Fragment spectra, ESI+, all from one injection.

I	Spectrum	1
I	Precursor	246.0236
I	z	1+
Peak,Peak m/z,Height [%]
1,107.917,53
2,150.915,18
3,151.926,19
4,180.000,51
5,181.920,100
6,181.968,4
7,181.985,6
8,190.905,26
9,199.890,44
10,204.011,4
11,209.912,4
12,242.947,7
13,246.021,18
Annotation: Best ion formula, uncertain: C7H13NNaO3S2+. Another ion of the same compound would help confirm this. Much of the strong signal is not assigned to this ion. Retention time: 7.1 min.

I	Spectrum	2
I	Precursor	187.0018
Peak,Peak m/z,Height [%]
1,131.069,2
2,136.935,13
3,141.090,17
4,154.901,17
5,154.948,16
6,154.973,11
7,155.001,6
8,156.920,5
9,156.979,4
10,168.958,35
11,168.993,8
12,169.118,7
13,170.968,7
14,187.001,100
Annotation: Likely inorganic or metal-containing ion. A better scan would help confirm this. Retention time: 7.1 min.

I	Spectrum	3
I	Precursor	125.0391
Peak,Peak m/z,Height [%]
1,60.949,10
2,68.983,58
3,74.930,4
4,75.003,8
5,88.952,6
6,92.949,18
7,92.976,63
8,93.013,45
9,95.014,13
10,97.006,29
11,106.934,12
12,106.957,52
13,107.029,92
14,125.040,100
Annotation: Reads as aluminium adduct ion (AlC2H10O4+). Retention time: 7.2 min.

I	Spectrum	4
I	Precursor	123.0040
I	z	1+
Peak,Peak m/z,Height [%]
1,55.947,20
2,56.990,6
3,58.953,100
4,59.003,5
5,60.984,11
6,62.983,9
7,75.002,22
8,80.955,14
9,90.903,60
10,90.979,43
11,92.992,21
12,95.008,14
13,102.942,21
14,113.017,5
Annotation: Losses from the precursor: CO to 95.008, CH2O to 92.992. Formula: undetermined. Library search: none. Retention time: 6.5 min.

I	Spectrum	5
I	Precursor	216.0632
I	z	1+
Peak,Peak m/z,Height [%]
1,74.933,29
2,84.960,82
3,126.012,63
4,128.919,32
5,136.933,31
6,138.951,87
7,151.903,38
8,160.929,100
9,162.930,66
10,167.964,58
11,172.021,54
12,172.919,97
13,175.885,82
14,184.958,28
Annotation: Best ion formula, uncertain: C10H11NNaO3+. Another ion of the same compound would help confirm this. Much of the strong signal is not assigned to this ion. Retention time: 7.1 min.

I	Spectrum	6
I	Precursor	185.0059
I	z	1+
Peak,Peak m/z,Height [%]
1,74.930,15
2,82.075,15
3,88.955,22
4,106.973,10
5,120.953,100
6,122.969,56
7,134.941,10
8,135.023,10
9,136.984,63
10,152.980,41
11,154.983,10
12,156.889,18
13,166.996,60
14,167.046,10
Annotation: Likely inorganic or metal-containing ion. Retention time: 7.4 min.

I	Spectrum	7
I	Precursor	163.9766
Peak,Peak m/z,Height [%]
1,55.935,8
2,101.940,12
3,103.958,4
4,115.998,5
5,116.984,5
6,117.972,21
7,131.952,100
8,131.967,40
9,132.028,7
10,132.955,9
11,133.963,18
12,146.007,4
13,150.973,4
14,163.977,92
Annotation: Likely inorganic or metal-containing ion. Retention time: 6.9 min.

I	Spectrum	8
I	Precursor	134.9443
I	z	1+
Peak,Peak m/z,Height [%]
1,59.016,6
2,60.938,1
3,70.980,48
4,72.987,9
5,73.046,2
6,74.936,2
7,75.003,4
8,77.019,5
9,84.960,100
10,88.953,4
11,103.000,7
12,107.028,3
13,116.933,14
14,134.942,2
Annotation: Likely inorganic or metal-containing ion. Retention time: 6.5 min.

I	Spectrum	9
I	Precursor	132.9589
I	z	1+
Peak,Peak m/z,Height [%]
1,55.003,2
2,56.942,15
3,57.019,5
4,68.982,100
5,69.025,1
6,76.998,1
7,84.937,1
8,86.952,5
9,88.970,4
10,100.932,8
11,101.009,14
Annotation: Likely inorganic or metal-containing ion. Retention time: 6.9 min.

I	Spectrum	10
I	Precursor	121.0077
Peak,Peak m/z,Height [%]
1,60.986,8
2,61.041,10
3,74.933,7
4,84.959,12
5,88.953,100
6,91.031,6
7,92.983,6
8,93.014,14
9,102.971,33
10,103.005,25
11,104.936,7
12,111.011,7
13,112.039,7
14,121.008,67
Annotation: Likely inorganic or metal-containing ion. Retention time: 6.5 min.

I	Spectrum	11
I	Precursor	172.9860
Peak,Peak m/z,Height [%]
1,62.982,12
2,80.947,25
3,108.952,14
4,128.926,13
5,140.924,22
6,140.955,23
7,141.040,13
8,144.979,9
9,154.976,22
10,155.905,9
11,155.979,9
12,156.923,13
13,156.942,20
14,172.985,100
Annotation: Losses from the precursor: H2O to 154.976. Formula: undetermined. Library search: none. Retention time: 7.4 min.

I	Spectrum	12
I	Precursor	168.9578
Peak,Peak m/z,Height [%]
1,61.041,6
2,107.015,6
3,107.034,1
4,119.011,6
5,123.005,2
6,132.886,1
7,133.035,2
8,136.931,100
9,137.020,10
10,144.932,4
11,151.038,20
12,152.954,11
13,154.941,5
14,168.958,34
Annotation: Likely inorganic or metal-containing ion. A better scan would help confirm this. Retention time: 6.9 min.

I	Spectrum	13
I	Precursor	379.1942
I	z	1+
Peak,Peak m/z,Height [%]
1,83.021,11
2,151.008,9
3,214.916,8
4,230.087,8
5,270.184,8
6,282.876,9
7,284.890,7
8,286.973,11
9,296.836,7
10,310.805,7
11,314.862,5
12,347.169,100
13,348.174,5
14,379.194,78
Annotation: Best ion formula, uncertain: C22H24FN4O+. Retention time: 7.3 min.
Assigned peaks: 347.169 C21H20FN4+; 379.194 precursor

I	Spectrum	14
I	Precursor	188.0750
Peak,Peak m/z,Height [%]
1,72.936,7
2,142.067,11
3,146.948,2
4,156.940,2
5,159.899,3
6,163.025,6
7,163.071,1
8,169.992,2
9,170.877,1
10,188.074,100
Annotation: Composition C8H14NO2S+; not identified further. A better scan would help confirm this. Retention time: 7.4 min.

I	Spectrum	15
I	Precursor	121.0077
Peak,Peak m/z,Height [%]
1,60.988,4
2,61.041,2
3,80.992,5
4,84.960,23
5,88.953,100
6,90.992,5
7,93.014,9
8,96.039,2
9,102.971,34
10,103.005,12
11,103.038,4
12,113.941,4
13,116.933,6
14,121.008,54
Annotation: Likely inorganic or metal-containing ion. Retention time: 7.1 min.

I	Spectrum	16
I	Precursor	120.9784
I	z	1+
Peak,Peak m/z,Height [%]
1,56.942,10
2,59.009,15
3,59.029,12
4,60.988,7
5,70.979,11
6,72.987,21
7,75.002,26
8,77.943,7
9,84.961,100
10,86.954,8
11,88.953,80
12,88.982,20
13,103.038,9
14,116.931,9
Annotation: Likely inorganic or metal-containing ion. Retention time: 6.6 min.

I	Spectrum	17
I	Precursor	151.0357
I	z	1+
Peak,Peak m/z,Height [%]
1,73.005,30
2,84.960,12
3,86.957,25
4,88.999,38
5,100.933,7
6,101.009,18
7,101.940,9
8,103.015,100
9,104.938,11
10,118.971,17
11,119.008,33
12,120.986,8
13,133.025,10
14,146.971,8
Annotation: Losses from the precursor: H2O to 133.025, CH4O to 119.008. Ranked ion formulas (unconfirmed): C3H7N2O5+ (33% of fragment height). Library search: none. Retention time: 7.1 min.

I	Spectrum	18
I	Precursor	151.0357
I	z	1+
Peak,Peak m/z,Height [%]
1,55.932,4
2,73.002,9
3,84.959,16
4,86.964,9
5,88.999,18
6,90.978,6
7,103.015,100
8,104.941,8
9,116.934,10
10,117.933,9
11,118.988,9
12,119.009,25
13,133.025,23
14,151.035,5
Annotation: Losses from the precursor: H2O to 133.025, CH4O to 119.009. Ranked ion formulas (unconfirmed): C3H7N2O5+ (39% of fragment height). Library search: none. Retention time: 6.6 min.

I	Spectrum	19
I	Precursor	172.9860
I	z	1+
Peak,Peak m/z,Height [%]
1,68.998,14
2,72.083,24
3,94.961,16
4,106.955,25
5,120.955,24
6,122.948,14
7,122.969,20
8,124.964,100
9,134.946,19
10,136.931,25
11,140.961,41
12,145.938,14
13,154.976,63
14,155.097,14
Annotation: Likely inorganic or metal-containing ion. A better scan would help confirm this. Retention time: 6.6 min.

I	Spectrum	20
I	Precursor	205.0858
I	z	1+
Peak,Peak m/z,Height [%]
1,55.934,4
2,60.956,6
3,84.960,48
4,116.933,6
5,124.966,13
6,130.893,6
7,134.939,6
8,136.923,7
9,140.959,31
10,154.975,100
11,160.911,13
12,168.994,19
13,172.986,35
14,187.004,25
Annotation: Likely inorganic or metal-containing ion. Retention time: 7.3 min.

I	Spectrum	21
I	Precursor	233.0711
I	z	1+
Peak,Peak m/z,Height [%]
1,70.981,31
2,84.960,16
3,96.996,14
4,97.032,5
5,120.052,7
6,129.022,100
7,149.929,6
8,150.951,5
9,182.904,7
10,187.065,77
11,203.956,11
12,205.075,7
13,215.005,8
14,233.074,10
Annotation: Best ion formula, uncertain: C7H13N4O3S+. Retention time: 7.1 min.
Assigned peaks: 96.996 CH5O3S+; 187.065 C6H11N4OS+

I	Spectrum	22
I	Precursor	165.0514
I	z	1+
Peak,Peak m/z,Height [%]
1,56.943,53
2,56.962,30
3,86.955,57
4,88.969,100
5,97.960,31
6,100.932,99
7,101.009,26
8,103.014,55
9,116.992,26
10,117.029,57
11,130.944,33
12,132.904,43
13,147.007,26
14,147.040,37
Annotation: Losses from the precursor: H2O to 147.040. Formula: undetermined. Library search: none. Retention time: 6.5 min.

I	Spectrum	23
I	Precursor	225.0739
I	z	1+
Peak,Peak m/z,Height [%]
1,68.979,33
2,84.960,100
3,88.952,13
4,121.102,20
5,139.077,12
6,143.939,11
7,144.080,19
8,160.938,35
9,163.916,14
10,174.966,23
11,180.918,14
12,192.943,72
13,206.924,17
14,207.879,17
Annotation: Formula: undetermined. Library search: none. Retention time: 6.7 min.

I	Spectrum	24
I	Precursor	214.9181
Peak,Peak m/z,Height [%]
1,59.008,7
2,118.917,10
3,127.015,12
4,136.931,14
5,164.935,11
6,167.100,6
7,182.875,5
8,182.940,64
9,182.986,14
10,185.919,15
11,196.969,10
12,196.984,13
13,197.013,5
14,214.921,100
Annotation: Likely inorganic or metal-containing ion. A better scan would help confirm this. Retention time: 7.2 min.

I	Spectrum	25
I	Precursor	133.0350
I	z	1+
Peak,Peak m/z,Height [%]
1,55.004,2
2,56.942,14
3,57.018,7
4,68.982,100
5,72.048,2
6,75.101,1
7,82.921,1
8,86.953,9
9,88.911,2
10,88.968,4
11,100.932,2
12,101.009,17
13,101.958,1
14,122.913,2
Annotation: Reads as magnesium adduct ion (MgC3H9O4+). Retention time: 6.8 min.

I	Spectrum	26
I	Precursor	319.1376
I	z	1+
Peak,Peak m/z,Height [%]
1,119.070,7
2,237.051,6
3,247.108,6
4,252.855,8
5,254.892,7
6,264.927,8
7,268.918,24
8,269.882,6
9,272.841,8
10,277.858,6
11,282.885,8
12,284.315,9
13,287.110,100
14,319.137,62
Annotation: Losses from the precursor: CH4O to 287.110. Formula: undetermined. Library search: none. Retention time: 6.8 min.

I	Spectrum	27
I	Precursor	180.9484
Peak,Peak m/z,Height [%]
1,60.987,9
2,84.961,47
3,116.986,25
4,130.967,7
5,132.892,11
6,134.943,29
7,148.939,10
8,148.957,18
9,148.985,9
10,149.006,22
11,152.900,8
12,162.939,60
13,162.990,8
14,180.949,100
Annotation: Likely inorganic or metal-containing ion. Retention time: 7.0 min.

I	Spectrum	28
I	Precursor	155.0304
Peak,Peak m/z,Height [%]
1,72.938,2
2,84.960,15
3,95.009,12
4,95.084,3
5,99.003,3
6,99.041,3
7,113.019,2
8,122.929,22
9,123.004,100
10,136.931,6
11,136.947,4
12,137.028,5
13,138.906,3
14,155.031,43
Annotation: Losses from the precursor: CH4O to 123.004, C2H4O2 to 95.009. Formula: undetermined. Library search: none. Retention time: 6.9 min.

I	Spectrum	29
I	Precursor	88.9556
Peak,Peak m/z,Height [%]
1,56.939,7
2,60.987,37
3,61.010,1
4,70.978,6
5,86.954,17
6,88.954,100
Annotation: Likely inorganic or metal-containing ion. Retention time: 7.3 min.

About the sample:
Sample origin: Mus musculus
Acquired on: 6545 Q-TOF LC/MS
Health: ARDS model
Latitude and longitude as deposited: 40.00 N, 83.02 W
Material: bronchoalveolar lavage fluid
Treatment: LPS ARDS plus IL4 engineered EVs
Extract: chloroform-methanol-water (1:3:1)
Dataset: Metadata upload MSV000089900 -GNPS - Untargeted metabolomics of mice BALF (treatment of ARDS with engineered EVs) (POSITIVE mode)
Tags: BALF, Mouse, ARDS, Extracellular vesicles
